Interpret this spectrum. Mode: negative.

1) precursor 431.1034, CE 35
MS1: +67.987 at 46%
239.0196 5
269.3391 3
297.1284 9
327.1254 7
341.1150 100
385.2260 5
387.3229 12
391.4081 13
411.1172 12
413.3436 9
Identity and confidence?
Ranked ion formulas (unconfirmed): C22H18F3N2O2S- (41% of fragment height). It comes off at 993 s.

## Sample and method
Listed for the study as a whole: Petroselinum crispum, blank sample
MS platform: LTQ-FT (Thermo Fisher Scientific)
This injection: organism: Petroselinum crispum; tissue: root; cultivar: Paramount
Title: LC-MS analysis of parsley
